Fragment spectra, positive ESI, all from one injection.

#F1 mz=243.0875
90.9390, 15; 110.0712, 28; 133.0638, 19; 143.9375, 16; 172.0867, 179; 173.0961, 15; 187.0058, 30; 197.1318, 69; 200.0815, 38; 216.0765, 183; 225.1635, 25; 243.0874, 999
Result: Likely lumichrome, Cc1cc2nc3[nH]c(=O)[nH]c(=O)c3nc2cc1C (C12H10N4O2, [M+H]+). Retention time: 3.3 min.
Peak formulas, by exact mass: m/z 243.0874 C12H11N4O2+ precursor; m/z 216.0765 C11H10N3O2+ (HCN lost); m/z 200.0815 C11H10N3O+ (HNCO lost); m/z 172.0867 C10H10N3+ (C2HNO2 lost)
Ranked candidates for C12H10N4O2 [M+H]+: 90% lumichrome, Cc1cc2nc3[nH]c(=O)[nH]c(=O)c3nc2cc1C; 10% none of these

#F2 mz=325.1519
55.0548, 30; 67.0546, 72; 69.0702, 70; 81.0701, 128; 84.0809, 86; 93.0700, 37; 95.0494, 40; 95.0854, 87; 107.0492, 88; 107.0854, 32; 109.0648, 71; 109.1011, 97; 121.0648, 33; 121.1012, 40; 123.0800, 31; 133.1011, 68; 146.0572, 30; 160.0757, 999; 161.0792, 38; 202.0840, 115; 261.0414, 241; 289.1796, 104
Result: By mass alone: 133.1011 C10H13+, 109.1011 C8H13+, 109.0648 C7H9O+, 107.0492 C7H7O+, 95.0854 C7H11+, 84.0809 C5H10N+, 81.0701 C6H9+, 69.0702 C5H9+, 67.0546 C5H7+. Retention time: 3.3 min.

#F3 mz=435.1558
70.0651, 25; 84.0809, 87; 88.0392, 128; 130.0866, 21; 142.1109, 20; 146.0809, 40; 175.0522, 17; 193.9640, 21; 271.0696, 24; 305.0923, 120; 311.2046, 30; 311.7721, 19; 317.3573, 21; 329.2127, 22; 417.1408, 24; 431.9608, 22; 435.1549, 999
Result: Ion C19H28N2NaO6S+, likely [M+Na]+ of C19H28N2O6S; structure open. A better scan would help confirm this. Retention time: 3.3 min.
Peak formulas, by exact mass: m/z 435.1549 C19H28N2NaO6S+ precursor; m/z 305.0923 C13H18N2NaO3S+; m/z 271.0696 C12H12N2NaO4+; m/z 146.0809 C6H12NO3+; m/z 130.0866 C6H12NO2+; m/z 88.0392 C3H6NO2+; m/z 84.0809 C5H10N+; m/z 70.0651 C4H8N+
Ranked candidates for C19H28N2O6S [M+Na]+: 13% CC(C)(CO)C(O)C(=O)NCCC(=O)NCCSC(=O)C(O)c1ccccc1 (in silico); 4% CC(C)(CO)C(O)C(=O)NCCC(=O)NCCSC(=O)Cc1ccc(O)cc1 (in silico); 83% none of these

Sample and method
Organism: Mus musculus
MS platform: Q Exactive
Material: stool
Treatment: MV
Time: surgery
Strain: C57BL/6N
Sleep: sleep deprivation
Extract: methanol-water (1:1)
Method: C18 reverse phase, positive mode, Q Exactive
Latitude and longitude as deposited: 42.06 N, 87.67 W
Project: ONR Primary - Stool
